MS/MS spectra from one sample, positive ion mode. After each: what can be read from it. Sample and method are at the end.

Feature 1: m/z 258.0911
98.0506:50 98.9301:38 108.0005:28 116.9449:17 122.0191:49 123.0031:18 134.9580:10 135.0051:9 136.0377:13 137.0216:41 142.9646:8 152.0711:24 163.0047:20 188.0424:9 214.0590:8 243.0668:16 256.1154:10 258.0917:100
Low-mass fragments fit 152.0711 C8H10NO2+. No formula scored well. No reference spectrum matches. tR 1.9 min.

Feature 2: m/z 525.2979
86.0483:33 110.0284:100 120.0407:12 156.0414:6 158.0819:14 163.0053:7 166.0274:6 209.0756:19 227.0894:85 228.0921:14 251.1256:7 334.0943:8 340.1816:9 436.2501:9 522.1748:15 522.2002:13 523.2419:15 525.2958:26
Low-mass fragments fit 158.0819 C7H12NO3+. No formula scored well. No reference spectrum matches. tR 3.0 min.

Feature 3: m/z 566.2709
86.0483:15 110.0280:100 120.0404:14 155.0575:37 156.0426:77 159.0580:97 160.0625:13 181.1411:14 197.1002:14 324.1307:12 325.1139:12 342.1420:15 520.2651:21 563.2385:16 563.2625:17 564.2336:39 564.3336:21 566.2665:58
Losses from the precursor: CH2O2 to 520.2651. No formula scored well. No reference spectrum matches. tR 3.1 min.

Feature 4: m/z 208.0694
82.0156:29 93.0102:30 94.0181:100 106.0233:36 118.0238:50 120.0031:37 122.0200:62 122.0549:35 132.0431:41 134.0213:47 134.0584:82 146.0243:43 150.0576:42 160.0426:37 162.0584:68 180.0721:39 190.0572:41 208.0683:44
Losses from the precursor: H2O to 190.0572. No formula scored well. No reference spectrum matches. tR 3.4 min.

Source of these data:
Acquired on: impact HD
Run details: material: ground coffee culture extract; time: day 4; extract: 50% methanol in water; run type: medium control
Project: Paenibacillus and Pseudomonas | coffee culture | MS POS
Keywords: Coffee, Microbial culture
MassIVE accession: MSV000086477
